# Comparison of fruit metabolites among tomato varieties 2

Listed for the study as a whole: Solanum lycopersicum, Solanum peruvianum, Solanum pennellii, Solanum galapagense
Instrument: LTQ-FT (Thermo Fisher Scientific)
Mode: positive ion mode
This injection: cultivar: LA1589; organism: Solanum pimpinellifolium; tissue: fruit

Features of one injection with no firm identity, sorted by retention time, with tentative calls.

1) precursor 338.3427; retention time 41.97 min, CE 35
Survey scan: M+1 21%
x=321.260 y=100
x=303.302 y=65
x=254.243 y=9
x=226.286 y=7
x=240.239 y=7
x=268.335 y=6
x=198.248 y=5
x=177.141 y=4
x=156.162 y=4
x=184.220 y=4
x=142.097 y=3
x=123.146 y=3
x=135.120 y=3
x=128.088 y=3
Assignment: The ion is C22H44NO+. This scan alone may not settle the call. Much of the strong signal is not assigned to this ion.

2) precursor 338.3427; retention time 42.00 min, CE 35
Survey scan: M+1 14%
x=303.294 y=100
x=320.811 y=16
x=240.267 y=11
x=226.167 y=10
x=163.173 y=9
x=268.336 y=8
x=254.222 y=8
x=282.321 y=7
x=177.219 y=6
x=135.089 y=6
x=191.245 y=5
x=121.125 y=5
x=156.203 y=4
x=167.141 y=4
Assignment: The ion is C22H44NO+. This scan alone may not settle the call.

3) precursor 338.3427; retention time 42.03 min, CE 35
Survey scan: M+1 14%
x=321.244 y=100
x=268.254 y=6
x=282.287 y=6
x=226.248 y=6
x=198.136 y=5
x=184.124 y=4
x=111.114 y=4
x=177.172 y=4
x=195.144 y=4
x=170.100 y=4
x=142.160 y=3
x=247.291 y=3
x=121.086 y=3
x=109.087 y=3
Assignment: The ion is C22H44NO+. This scan alone may not settle the call. Much of the strong signal is not assigned to this ion.

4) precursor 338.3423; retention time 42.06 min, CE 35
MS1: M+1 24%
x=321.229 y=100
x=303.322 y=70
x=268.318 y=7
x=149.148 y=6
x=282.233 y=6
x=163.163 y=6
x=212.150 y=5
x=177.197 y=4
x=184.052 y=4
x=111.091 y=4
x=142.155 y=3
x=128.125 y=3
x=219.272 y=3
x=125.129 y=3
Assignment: The ion is C22H44NO+. This scan alone may not settle the call. Much of the strong signal is not assigned to this ion.

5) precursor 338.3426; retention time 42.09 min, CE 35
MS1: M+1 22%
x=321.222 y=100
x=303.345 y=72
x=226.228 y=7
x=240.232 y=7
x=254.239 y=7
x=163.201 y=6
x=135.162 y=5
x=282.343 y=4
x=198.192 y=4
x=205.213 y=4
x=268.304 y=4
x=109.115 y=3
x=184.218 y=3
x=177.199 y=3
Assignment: The ion is C22H44NO+. This scan alone may not settle the call. Much of the strong signal is not assigned to this ion.

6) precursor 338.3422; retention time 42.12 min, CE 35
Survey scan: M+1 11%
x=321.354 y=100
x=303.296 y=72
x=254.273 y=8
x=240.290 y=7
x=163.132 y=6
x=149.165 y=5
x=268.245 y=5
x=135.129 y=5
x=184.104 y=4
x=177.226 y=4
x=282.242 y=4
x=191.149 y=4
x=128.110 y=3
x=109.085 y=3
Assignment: The ion is C22H44NO+. This scan alone may not settle the call. Much of the strong signal is not assigned to this ion.

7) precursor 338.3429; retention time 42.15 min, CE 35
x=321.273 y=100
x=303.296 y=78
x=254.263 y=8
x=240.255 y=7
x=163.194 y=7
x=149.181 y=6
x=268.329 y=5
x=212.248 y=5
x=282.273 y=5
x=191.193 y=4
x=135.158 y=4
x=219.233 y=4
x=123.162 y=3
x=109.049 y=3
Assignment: The ion is C22H44NO+. This scan alone may not settle the call. Much of the strong signal is not assigned to this ion.

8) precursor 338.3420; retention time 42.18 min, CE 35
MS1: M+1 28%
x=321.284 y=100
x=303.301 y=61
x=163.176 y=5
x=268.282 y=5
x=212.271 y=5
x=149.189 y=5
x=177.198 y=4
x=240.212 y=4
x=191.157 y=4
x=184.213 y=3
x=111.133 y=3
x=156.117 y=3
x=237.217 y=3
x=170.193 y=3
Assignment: The ion is C22H44NO+. This scan alone may not settle the call. Much of the strong signal is not assigned to this ion.

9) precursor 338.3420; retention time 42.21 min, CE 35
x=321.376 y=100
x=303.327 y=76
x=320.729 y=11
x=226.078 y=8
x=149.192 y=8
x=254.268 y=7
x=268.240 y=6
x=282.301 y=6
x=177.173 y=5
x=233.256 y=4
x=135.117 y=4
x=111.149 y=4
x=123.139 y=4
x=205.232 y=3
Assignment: The ion is C22H44NO+. This scan alone may not settle the call. Much of the strong signal is not assigned to this ion.

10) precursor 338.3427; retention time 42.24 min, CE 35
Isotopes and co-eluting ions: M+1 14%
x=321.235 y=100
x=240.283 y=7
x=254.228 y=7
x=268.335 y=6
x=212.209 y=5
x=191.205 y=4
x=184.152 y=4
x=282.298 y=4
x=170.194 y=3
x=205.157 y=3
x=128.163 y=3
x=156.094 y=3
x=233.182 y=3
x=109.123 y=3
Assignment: Ion formula probably C22H44NO+. This scan alone may not settle the call. Much of the strong signal is not assigned to this ion.

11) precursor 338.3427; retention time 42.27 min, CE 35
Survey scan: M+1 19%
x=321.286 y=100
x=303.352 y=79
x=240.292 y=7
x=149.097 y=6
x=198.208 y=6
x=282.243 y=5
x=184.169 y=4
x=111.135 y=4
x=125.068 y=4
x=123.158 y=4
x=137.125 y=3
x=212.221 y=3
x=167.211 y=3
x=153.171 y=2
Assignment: Ion formula probably C22H44NO+. This scan alone may not settle the call. Much of the strong signal is not assigned to this ion.

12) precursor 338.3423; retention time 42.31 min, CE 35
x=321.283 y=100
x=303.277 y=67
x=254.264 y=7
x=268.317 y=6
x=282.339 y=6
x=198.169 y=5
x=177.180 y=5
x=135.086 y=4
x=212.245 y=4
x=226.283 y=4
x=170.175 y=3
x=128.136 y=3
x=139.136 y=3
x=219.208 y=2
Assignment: Ion formula probably C22H44NO+. This scan alone may not settle the call. Much of the strong signal is not assigned to this ion.

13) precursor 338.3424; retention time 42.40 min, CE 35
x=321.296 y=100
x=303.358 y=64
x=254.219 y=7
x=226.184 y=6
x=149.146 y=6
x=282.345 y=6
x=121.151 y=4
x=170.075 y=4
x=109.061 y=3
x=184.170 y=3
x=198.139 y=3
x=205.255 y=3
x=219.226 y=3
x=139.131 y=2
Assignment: Ion formula probably C22H44NO+. This scan alone may not settle the call. Much of the strong signal is not assigned to this ion.

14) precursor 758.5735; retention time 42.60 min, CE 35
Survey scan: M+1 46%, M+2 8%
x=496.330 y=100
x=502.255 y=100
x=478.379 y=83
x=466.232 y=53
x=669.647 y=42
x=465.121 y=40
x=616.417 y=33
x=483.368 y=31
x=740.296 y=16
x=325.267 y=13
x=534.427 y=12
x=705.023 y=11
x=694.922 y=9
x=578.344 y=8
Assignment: Ion formula probably C42H81NO8P+. Much of the strong signal is not assigned to this ion.

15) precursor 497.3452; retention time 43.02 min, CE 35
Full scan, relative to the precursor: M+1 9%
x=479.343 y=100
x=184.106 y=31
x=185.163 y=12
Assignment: Ion formula probably C24H51NO7P+. The selected precursor is its M+1 isotope peak.

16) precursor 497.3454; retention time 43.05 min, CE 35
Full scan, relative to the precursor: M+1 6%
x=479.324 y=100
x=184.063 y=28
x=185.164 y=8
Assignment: Ion formula probably C24H51NO7P+. The selected precursor is its M+1 isotope peak.

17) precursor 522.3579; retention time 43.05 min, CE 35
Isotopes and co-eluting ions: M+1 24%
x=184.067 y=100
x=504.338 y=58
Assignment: Ion formula probably C26H53NO7P+. This scan alone may not settle the call. Much of the strong signal is not assigned to this ion.

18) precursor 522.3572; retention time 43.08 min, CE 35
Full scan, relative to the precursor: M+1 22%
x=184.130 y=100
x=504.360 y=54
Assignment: Ion formula probably C26H53NO7P+. This scan alone may not settle the call. Much of the strong signal is not assigned to this ion.

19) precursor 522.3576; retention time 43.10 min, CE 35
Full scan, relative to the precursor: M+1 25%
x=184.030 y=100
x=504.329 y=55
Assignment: Ion formula probably C26H53NO7P+. This scan alone may not settle the call. Estimated probability 0.70.

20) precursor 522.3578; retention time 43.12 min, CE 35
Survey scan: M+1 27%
x=184.074 y=100 "C5H15NO4P+"
x=504.372 y=50
Assignment: Ion formula probably C26H53NO7P+. Class: Glycerophospholipids. Estimated probability 0.50.

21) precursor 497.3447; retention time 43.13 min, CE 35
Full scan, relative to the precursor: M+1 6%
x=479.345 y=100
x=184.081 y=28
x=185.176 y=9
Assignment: Ion formula probably C24H51NO7P+. The selected precursor is its M+1 isotope peak.

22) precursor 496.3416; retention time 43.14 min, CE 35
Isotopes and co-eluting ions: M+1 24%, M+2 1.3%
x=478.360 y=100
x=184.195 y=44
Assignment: Ion formula probably C24H51NO7P+. This scan alone may not settle the call. Much of the strong signal is not assigned to this ion.

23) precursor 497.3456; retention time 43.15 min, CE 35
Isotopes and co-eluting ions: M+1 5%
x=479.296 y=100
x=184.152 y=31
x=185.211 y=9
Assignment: Ion formula probably C24H51NO7P+. The selected precursor is its M+1 isotope peak.

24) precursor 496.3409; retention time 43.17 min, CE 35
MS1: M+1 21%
x=478.331 y=100 "C24H49NO6P+ (loss of H2O)"
x=184.066 y=34
Assignment: The ion is C24H51NO7P+. This scan alone may not settle the call. Estimated probability 0.96.

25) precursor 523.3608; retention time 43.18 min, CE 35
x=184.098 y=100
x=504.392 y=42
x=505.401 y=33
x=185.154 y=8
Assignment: Ion formula probably C26H53NO7P+. The selected precursor is its M+1 isotope peak. Estimated probability 0.58.

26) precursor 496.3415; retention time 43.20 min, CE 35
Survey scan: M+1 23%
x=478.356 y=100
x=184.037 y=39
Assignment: The ion is C24H51NO7P+. This scan alone may not settle the call. Much of the strong signal is not assigned to this ion.

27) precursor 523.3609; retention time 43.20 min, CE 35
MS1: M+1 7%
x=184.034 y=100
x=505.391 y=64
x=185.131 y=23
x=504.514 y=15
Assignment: Ion formula probably C26H53NO7P+. The selected precursor is its M+1 isotope peak.

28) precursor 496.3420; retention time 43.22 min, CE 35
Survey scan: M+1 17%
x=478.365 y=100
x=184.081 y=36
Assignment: Ion formula probably C24H51NO7P+. This scan alone may not settle the call. Much of the strong signal is not assigned to this ion.

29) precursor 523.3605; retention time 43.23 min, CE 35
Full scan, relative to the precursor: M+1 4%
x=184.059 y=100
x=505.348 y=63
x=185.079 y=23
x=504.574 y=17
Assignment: Ion formula probably C26H53NO7P+. The selected precursor is its M+1 isotope peak.
